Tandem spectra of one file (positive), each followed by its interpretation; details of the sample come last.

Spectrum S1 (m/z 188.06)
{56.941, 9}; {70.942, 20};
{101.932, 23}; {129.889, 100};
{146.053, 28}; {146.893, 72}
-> Likely inorganic or metal-containing ion. A better scan would help confirm this. Estimated probability 0.78. Elutes at 10.5 min.

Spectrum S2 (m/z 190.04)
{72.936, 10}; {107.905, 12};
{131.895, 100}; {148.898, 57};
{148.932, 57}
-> Likely inorganic or metal-containing ion. Estimated probability 0.80. Elutes at 10.5 min.

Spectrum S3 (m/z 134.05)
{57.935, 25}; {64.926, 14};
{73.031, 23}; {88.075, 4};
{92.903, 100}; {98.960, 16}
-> Likely inorganic or metal-containing ion. Estimated probability 0.80. Elutes at 10.5 min.

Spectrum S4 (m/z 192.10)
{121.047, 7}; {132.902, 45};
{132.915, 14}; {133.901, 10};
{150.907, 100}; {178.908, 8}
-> Likely inorganic or metal-containing ion. A better scan would help confirm this. Estimated probability 0.78. The spectrum may be mixed. Elutes at 10.5 min.

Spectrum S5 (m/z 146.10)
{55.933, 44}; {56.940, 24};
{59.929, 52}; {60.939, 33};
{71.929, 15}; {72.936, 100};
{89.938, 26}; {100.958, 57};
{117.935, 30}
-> Likely inorganic or metal-containing ion. Estimated probability 0.80. Elutes at 10.5 min.

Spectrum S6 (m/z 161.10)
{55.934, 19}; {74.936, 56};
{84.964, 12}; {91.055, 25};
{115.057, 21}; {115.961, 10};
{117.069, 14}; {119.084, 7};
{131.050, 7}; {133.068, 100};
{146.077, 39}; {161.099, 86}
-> Likely inorganic or metal-containing ion. A better scan would help confirm this. Estimated probability 0.78. Elutes at 10.5 min.

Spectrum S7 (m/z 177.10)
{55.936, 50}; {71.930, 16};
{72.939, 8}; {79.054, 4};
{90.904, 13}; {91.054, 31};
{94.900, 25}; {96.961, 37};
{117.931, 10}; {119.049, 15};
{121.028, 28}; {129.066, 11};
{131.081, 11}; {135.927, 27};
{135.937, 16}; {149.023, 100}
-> Fragments with one fitting formula: 119.049 C8H7O+. No formula scored well. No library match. Elutes at 10.5 min.

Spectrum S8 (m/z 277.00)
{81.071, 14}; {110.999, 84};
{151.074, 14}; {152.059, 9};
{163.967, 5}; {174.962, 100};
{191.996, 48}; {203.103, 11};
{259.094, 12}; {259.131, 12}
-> Likely inorganic or metal-containing ion. A better scan would help confirm this. Estimated probability 0.78. Elutes at 10.5 min.

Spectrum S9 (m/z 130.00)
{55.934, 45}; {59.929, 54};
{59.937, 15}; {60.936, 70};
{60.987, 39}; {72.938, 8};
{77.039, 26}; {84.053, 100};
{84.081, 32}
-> Likely inorganic or metal-containing ion. Estimated probability 0.80. Elutes at 10.5 min.

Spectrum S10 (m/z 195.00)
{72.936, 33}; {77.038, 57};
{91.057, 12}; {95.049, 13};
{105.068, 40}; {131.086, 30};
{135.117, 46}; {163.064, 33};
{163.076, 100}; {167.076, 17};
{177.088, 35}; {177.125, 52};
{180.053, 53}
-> No formula scored well. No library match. Elutes at 10.5 min.

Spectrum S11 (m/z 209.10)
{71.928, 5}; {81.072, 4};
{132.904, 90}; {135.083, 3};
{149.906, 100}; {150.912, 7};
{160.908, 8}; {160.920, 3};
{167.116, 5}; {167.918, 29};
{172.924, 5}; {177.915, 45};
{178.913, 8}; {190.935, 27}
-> Likely inorganic or metal-containing ion. Estimated probability 0.80. Elutes at 10.5 min.

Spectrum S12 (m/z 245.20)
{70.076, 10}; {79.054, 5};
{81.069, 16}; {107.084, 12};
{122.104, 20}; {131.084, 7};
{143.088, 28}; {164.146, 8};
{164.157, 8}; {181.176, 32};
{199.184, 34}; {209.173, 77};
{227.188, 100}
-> Likely inorganic or metal-containing ion. A better scan would help confirm this. Estimated probability 0.78. Elutes at 10.5 min.

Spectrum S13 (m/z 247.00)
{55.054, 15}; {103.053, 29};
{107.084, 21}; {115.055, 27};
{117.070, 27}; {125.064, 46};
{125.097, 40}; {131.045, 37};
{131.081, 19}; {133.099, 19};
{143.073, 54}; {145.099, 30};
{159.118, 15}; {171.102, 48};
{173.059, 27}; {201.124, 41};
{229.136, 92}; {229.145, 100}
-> Fragments with one fitting formula: 55.054 C4H7+. No formula scored well. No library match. Elutes at 10.5 min.

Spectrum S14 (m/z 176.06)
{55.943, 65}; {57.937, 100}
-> Likely inorganic or metal-containing ion. A better scan would help confirm this. Estimated probability 0.78. Elutes at 10.5 min.

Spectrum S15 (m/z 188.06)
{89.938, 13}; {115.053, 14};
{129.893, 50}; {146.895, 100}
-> Likely inorganic or metal-containing ion. A better scan would help confirm this. Estimated probability 0.78. Elutes at 10.5 min.

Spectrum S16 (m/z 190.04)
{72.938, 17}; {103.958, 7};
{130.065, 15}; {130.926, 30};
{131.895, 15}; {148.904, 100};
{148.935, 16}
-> Likely inorganic or metal-containing ion. Estimated probability 0.80. Elutes at 10.5 min.

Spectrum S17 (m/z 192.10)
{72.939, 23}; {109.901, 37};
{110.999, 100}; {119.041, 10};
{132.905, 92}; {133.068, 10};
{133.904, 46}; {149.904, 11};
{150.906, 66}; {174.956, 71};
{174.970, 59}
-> Likely inorganic or metal-containing ion. A better scan would help confirm this. Estimated probability 0.78. Elutes at 10.5 min.

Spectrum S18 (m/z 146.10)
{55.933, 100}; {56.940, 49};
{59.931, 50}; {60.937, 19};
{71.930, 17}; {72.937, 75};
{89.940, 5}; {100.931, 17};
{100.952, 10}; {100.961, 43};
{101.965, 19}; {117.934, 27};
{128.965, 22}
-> Likely inorganic or metal-containing ion. Estimated probability 0.80. Elutes at 10.5 min.

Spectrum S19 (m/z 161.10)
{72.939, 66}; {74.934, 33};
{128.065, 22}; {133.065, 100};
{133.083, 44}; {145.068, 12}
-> Likely inorganic or metal-containing ion. A better scan would help confirm this. Estimated probability 0.78. Elutes at 10.5 min.

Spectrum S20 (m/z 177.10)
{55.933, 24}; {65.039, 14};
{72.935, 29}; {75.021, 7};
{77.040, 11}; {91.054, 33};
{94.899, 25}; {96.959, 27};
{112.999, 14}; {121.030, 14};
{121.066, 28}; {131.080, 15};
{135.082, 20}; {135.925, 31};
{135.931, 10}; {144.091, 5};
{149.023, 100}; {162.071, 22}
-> Fragments with one fitting formula: 65.039 C5H5+. No formula scored well. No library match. Elutes at 10.5 min.

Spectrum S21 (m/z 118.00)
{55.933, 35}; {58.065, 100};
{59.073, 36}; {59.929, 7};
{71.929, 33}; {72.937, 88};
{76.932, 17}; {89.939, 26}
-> Likely inorganic or metal-containing ion. Estimated probability 0.80. Elutes at 10.5 min.

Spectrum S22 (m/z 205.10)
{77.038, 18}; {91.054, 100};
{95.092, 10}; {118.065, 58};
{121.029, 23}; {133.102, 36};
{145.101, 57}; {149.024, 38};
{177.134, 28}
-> No formula scored well. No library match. Elutes at 10.5 min.

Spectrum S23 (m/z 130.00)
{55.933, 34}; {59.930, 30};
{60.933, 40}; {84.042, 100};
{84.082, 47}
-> Likely inorganic or metal-containing ion. A better scan would help confirm this. Estimated probability 0.78. Elutes at 10.5 min.

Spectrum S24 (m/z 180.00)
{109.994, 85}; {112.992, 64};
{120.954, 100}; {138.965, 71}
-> Likely inorganic or metal-containing ion. A better scan would help confirm this. Estimated probability 0.78. Elutes at 10.5 min.

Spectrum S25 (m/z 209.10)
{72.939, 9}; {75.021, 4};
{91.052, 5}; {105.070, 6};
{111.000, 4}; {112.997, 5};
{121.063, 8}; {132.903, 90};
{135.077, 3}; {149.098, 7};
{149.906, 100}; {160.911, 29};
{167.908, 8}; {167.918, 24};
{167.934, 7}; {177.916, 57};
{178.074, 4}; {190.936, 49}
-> Likely inorganic or metal-containing ion. Estimated probability 0.80. Elutes at 10.5 min.

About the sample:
Species: Mus musculus
Instrument: ABI Sciex 5600 TripleTOF
Genotype: Ahr knockout (Ahr-/-)
Material: serum
Treatment: none (chow diet)
Run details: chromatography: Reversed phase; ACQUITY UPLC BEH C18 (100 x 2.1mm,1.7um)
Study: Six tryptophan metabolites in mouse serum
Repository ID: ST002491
